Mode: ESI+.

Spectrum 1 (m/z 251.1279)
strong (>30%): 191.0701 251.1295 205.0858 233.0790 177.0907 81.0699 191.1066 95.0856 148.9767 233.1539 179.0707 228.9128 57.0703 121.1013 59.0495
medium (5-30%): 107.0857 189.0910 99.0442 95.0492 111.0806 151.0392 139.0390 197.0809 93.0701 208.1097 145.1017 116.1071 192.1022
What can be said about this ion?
Losses from the precursor: C2H6O to 205.0858, C2H4O2 to 191.1066. Small ions: 145.1017 C11H13+, 139.0390 C7H7O3+, 121.1013 C9H13+, 116.1071 C6H14NO+, 111.0806 C7H11O+, 107.0857 C8H11+, 99.0442 C5H7O2+, 95.0856 C7H11+, 95.0492 C6H7O+, 93.0701 C7H9+, 81.0699 C6H9+, 59.0495 C3H7O+, 57.0703 C4H9+. tR 0.8 min.

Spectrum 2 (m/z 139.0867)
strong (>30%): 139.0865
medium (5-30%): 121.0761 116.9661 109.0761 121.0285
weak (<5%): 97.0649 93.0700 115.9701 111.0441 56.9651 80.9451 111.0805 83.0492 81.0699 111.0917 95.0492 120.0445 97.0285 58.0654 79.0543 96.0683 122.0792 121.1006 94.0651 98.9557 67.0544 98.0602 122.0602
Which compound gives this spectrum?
Ion formula C7H11N2O+; adduct and structure open. A better scan would help confirm this. tR 0.8 min.

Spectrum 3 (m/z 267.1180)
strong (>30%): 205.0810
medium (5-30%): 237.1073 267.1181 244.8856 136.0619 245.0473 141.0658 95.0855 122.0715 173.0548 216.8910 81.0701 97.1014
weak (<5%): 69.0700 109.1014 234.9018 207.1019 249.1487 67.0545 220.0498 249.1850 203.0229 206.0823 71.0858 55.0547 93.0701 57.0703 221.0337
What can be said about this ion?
Ion C8H16N6NaO3+, likely [M+Na]+ of C8H16N6O3; structure open. A better scan would help confirm this. (p = 0.73). tR 0.8 min.
Candidates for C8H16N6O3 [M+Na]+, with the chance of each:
COCN(COC)c1nc(N)nc(NCO)n1, p=0.34
COCNc1nc(NCO)nc(NCOC)n1, p=0.07
COCNc1nc(N)nc(N(CO)COC)n1, p=0.04
other, p=0.55
Peaks:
267.1181 C8H16N6NaO3+ (precursor)
237.1073 C7H14N6NaO2+ loss of CH2O
205.0810 C6H10N6NaO+ loss of C2H6O2
141.0658 C6H9N2O2+
136.0619 C5H6N5+
122.0715 C6H8N3+

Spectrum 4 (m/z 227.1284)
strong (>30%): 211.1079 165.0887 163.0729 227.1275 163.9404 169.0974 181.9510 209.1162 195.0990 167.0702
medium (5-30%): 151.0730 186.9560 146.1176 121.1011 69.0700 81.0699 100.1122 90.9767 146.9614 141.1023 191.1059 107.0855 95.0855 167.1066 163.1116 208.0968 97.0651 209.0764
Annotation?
Best ion formula, uncertain: C12H19O4+. A better scan would help confirm this. Some main peaks are unassigned, so the spectrum may be mixed. tR 0.8 min.

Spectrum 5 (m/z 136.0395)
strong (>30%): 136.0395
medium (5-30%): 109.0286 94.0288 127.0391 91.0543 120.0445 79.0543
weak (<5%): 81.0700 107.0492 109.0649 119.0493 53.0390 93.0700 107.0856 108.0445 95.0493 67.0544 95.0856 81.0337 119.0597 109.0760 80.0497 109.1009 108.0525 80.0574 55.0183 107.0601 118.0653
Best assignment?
Ion formula C7H6NO2+; adduct and structure open. tR 0.8 min.

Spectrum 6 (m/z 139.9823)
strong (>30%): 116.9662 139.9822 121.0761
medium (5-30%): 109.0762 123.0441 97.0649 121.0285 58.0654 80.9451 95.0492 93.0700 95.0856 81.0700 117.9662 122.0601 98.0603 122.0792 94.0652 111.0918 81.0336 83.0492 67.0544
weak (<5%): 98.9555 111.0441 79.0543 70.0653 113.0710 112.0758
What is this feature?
Unknown. tR 0.8 min.

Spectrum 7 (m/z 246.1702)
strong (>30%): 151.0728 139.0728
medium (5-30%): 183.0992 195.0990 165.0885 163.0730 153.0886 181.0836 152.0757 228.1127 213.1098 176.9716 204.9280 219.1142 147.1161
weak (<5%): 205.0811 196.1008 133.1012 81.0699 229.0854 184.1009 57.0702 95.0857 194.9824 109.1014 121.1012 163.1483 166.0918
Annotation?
Best ion formula, uncertain: C12H24NO4+. Some main peaks are unassigned, so the spectrum may be mixed. tR 0.8 min.

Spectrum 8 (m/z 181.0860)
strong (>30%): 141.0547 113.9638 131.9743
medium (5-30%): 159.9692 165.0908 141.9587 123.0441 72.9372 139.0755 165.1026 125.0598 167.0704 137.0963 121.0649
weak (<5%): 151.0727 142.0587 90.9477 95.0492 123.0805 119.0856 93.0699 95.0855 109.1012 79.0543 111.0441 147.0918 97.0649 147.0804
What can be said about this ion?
Ion formula C10H13O3+; adduct and structure open. Some main peaks are unassigned, so the spectrum may be mixed. tR 0.8 min.

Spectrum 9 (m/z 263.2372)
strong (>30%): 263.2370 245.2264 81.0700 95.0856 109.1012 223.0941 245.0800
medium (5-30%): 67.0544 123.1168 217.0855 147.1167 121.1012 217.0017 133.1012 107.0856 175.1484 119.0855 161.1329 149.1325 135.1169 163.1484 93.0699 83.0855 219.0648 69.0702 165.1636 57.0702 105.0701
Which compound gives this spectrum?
Ion formula C18H31O+; adduct and structure open. Class: Fatty Acyls. (p = 1.00). tR 0.8 min.
Peaks:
263.2370 C18H31O+ (precursor)
245.2264 C18H29+ loss of H2O
175.1484 C13H19+ loss of C5H12O
165.1636 C12H21+ loss of C6H10O
163.1484 C12H19+
161.1329 C12H17+
149.1325 C11H17+
147.1167 C11H15+
135.1169 C10H15+
133.1012 C10H13+
123.1168 C9H15+
121.1012 C9H13+
119.0855 C9H11+
109.1012 C8H13+
107.0856 C8H11+
105.0701 C8H9+
95.0856 C7H11+
93.0699 C7H9+
83.0855 C6H11+
81.0700 C6H9+
69.0702 C5H9+
67.0544 C5H7+
57.0702 C4H9+

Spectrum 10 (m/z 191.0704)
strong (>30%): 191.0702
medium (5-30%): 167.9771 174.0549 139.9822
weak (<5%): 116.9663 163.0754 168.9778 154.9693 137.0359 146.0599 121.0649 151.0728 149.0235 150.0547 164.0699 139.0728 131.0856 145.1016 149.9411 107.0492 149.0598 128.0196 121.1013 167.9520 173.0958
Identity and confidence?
Best ion formula, uncertain: C11H11O3+. A better scan would help confirm this. tR 0.8 min.

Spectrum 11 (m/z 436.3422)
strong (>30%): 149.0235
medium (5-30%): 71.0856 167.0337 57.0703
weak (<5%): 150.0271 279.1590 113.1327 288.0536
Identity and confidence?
Ion C26H46NO4+, likely [M+NH4]+ of C26H42O4; structure open. Class: Benzene and substituted derivatives. (p = 0.92). tR 0.9 min.
Candidates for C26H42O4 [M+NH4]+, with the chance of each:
Dinonyl phthalate, CCCCCCCCCOC(=O)c1ccccc1C(=O)OCCCCCCCCC, p=0.11
Octyl decyl phthalate, CCCCCCCCCCOC(=O)c1ccccc1C(=O)OCCCCCCCC, p=0.05
1-O-heptyl 2-O-undecyl benzene-1,2-dicarboxylate, CCCCCCCCCCCOC(=O)c1ccccc1C(=O)OCCCCCCC, p=0.04
bis(2-ethylheptyl) benzene-1,2-dicarboxylate, CCCCCC(CC)COC(=O)c1ccccc1C(=O)OCC(CC)CCCCC, p=0.03
other, p=0.77
Peaks:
167.0337 C8H7O4+
149.0235 C8H5O3+
71.0856 C5H11+
57.0703 C4H9+

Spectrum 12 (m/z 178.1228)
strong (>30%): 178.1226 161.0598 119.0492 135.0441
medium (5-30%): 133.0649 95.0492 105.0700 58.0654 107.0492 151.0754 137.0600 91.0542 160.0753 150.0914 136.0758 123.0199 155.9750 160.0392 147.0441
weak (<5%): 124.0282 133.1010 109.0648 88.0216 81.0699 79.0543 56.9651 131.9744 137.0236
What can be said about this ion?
Ion formula C11H16NO+; adduct and structure open. (p = 0.96). tR 0.9 min.
Candidates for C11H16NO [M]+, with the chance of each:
(2-formylphenyl)methyl-trimethylazanium, C[N+](C)(C)Cc1ccccc1C=O, p=0.25
trimethyl(phenacyl)azanium, C[N+](C)(C)CC(=O)c1ccccc1, p=0.04
(3-formylphenyl)methyl-trimethylazanium, C[N+](C)(C)Cc1cccc(C=O)c1, p=0.03
other, p=0.68
Peaks:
178.1226 C11H16NO+ (precursor)
150.0914 C9H12NO+ loss of C2H4
136.0758 C8H10NO+ loss of C3H6
133.1010 C10H13+ loss of CH3NO
133.0649 C9H9O+ loss of C2H7N
119.0492 C8H7O+ loss of C3H9N
109.0648 C7H9O+ loss of C4H7N
107.0492 C7H7O+ loss of C4H9N
105.0700 C8H9+ loss of C3H7NO
95.0492 C6H7O+ loss of C5H9N
91.0542 C7H7+ loss of C4H9NO
81.0699 C6H9+ loss of C5H7NO
79.0543 C6H7+ loss of C5H9NO
58.0654 C3H8N+

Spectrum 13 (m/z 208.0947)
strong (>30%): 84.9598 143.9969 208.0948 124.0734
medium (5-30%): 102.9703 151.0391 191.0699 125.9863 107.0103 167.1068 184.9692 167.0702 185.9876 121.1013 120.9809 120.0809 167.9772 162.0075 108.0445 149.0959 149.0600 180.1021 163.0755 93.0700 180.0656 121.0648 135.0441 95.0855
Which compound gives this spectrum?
Best ion formula, uncertain: C9H15NNaO3+. This ion alone may not settle the call. Some main peaks are unassigned, so the spectrum may be mixed. tR 0.9 min.

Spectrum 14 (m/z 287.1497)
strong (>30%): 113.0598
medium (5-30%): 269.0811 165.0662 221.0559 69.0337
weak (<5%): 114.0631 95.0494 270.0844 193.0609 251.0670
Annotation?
Tentatively C=C(C)C(=O)OCCOCCOCCOC(=O)C(=C)C (C14H22O6, [M+H]+). A better scan would help confirm this. (p = 0.67). tR 0.9 min.
Candidates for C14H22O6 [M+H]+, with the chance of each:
C=C(C)C(=O)OCCOCCOCCOC(=O)C(=C)C, p=0.67
other, p=0.33
Peaks:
113.0598 C6H9O2+
69.0337 C4H5O+

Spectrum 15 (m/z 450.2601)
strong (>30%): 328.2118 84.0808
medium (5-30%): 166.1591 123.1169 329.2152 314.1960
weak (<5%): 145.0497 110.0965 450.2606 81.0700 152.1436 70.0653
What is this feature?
Tentative formulas, best first: C23H36N3O6+ (score 0.68, explains 86%); C21H41NO7P+ (score 0.12, explains 86%). The first would be C23H35N3O6 as [M+H]+. Under C23H36N3O6+: fragment formulas: 328.2118 C17H30NO5+, 314.1960 C16H28NO5+, 166.1591 C11H20N+, 145.0497 C6H9O4+, 123.1169 C9H15+, 110.0965 C7H12N+, 84.0808 C5H10N+. tR 0.9 min.

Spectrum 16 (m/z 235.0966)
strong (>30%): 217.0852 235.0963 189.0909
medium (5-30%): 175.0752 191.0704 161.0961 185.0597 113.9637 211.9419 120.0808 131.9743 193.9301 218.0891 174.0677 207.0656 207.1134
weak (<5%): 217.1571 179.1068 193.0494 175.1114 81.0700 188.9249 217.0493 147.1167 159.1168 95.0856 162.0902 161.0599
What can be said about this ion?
Ion C13H15O4+, likely [M+H]+ of C13H14O4; structure open. (p = 0.82). tR 0.9 min.
Peaks:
235.0963 C13H15O4+ (precursor)
217.0852 C13H13O3+ loss of H2O
207.0656 C11H11O4+ loss of C2H4
193.0494 C10H9O4+ loss of C3H6
191.0704 C11H11O3+ loss of C2H4O
189.0909 C12H13O2+ loss of CH2O2
185.0597 C12H9O2+ loss of CH6O2
179.1068 C11H15O2+ loss of C2O2
175.0752 C11H11O2+ loss of C2H4O2
161.0961 C11H13O+ loss of C2H2O3

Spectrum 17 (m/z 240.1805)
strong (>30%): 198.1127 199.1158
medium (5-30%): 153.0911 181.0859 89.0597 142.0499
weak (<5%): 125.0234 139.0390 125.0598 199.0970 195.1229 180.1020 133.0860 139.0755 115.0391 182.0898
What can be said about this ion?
Best ion formula, uncertain: C10H26NO5+. A better scan would help confirm this. Some main peaks are unassigned, so the spectrum may be mixed. tR 1.0 min.

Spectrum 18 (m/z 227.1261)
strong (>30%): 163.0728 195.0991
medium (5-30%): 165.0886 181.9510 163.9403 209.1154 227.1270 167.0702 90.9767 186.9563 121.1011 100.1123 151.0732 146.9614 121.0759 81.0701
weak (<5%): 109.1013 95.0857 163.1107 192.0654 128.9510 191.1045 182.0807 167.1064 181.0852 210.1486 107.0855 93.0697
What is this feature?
Losses from the precursor: CH4O to 195.0991. Small ions: 121.1011 C9H13+, 121.0759 C7H9N2+, 81.0701 C6H9+. tR 1.0 min.

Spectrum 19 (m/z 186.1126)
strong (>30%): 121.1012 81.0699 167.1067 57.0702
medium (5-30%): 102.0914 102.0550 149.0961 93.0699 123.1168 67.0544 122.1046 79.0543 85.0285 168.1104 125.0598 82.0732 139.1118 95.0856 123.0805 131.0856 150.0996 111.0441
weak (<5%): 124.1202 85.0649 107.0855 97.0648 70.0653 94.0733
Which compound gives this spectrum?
Ion C9H16NO3+, likely [M+H]+ of C9H15NO3; structure open. A better scan would help confirm this. (p = 0.77). tR 1.0 min.
Candidates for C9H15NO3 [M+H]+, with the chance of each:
CC(=O)CC(=O)NC(=O)CC(C)C (in silico), p=0.06
2-methyl-N-(3-oxobutanoyl)butanamide, CCC(C)C(=O)NC(=O)CC(C)=O, p=0.05
N-(3-oxobutanoyl)pentanamide, CCCCC(=O)NC(=O)CC(C)=O, p=0.04
other, p=0.85
Peaks:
125.0598 C7H9O2+ loss of C2H7NO
123.0805 C8H11O+ loss of CH5NO2
111.0441 C6H7O2+ loss of C3H9NO
102.0914 C5H12NO+ loss of C4H4O2
102.0550 C4H8NO2+ loss of C5H8O
95.0856 C7H11+ loss of C2H5NO3
93.0699 C7H9+ loss of C2H7NO3
85.0285 C4H5O2+
81.0699 C6H9+
79.0543 C6H7+
67.0544 C5H7+
57.0702 C4H9+

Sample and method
Acquired on: Q Exactive
Material: fungal culture extract
Method: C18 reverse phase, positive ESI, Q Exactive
Run type: medium control
Extract: ethyl acetate
Time: 3 weeks
Study: Chemical and Genetic Fungal Diversity
Repository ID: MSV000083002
